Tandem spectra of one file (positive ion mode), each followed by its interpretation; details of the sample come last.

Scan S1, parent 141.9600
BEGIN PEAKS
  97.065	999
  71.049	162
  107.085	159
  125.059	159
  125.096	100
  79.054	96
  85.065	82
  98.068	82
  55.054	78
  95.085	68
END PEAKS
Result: No annotation. Observed at 2.4 min.

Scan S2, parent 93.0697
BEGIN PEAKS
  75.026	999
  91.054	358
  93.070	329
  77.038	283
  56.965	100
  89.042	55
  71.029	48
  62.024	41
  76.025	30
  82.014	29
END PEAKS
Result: Ion formula C7H9+; adduct and structure open. Much of the strong signal is not assigned to this ion. Observed at 2.4 min.

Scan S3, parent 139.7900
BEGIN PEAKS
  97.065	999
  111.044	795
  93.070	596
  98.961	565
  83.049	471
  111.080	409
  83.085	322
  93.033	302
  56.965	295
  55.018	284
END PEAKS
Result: Unknown. Observed at 2.4 min.

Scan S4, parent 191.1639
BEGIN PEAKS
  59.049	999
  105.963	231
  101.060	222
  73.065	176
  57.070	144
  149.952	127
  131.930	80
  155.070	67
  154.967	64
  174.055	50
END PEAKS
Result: Ion C10H23O3+, likely [M+H]+ of C10H22O3; structure open. Observed at 2.5 min.
Structure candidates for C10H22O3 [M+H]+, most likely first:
- 1-(1-butoxypropan-2-yloxy)propan-2-ol, CCCCOCC(C)OCC(C)O 0.18
- 2-(2-butoxypropoxy)propan-1-ol, CCCCOC(C)COC(C)CO 0.05
- other 0.77
Annotated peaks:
- 101.060 C5H9O2+ (C5H14O lost)
- 73.065 C4H9O+
- 59.049 C3H7O+
- 57.070 C4H9+

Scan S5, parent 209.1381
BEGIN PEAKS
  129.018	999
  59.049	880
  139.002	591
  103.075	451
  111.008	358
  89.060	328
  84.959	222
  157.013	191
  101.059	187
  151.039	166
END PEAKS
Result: Ion C9H21O5+, likely [M+H]+ of C9H20O5; structure open. Observed at 2.5 min.

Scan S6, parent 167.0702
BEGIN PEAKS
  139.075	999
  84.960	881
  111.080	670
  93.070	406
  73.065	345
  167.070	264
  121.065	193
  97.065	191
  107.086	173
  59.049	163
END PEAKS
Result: Ion C9H11O3+, likely [M+H]+ of C9H10O3; structure open. This scan alone may not settle the call. Observed at 2.5 min.
Annotated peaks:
- 167.070 C9H11O3+ precursor
- 139.075 C8H11O2+ (CO lost)
- 121.065 C8H9O+ (CH2O2 lost)
- 111.080 C7H11O+ (C2O2 lost)
- 97.065 C6H9O+ (C3H2O2 lost)
- 93.070 C7H9+ (C2H2O3 lost)
- 59.049 C3H7O+

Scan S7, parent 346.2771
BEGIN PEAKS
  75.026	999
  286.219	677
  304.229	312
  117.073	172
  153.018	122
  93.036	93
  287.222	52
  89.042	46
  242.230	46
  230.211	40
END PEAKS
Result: Precursor loses C3H6 to 304.229. Ranked ion formulas (unconfirmed): C19H40NO2S+ (73% of fragment height). Observed at 2.5 min.

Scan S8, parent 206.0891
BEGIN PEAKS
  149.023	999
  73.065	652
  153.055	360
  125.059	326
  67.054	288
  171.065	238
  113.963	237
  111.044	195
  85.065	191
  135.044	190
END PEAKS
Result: Best ion formula, uncertain: C12H13O3+. What was isolated is the M+1 isotope of that ion. Observed at 2.6 min.

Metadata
Organisms in the study include: Bacteria, Fungi
Acquired on: Q Exactive Plus
Study design: Thirty wood species were naturally inoculated, wetted and held at high humidity to study how wood extractive chemistry relates to microbial growth. Wood shavings and surface swab extracts were profiled by reverse phase LC-MS/MS.
Extract: 50% methanol soak
Material: wood shavings extract
Method: reverse phase LC-MS/MS, Q Exactive Plus
Study: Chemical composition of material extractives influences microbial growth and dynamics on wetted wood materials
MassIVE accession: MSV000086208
